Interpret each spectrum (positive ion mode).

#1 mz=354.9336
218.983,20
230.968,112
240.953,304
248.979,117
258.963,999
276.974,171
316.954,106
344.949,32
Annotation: Reads as inorganic or metal-containing ion. RT = 83 s

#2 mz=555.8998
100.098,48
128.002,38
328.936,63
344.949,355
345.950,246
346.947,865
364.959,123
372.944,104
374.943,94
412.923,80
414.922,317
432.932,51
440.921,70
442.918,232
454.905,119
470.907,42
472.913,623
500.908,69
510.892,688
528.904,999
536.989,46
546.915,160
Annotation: Reads as inorganic or metal-containing ion. RT = 83 s

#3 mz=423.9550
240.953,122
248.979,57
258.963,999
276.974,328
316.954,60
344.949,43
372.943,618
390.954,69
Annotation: Reads as inorganic or metal-containing ion. RT = 83 s

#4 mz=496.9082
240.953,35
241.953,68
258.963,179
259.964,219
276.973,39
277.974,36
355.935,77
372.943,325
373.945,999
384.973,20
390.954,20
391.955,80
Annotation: Reads as inorganic or metal-containing ion. RT = 83 s

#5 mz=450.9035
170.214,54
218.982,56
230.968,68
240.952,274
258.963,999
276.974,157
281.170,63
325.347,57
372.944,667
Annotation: Reads as inorganic or metal-containing ion. RT = 83 s

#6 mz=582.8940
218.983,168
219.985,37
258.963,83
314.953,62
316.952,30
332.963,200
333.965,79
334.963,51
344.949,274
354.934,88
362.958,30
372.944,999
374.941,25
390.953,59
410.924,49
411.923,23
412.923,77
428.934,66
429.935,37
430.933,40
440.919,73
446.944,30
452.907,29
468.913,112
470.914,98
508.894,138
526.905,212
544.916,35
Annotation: Reads as inorganic or metal-containing ion. RT = 84 s

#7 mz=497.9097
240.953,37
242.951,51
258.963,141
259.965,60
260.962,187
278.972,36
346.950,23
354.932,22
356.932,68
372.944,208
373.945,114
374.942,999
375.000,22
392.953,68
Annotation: Reads as inorganic or metal-containing ion. RT = 84 s

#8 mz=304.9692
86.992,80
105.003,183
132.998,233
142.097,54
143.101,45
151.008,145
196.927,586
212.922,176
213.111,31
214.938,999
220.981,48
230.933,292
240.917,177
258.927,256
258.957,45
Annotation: Reads as inorganic or metal-containing ion. RT = 84 s

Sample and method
Sample origin: Sorghum bicolor
MS platform: Orbitrap Fusion
Study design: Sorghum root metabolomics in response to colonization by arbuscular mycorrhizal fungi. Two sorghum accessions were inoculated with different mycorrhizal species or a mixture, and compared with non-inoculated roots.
This injection: material: root; method: HSS T3 reversed-phase LC, positive ESI, Orbitrap Fusion; strain: accession PI56
Study: Sorghum Root Metabolomics
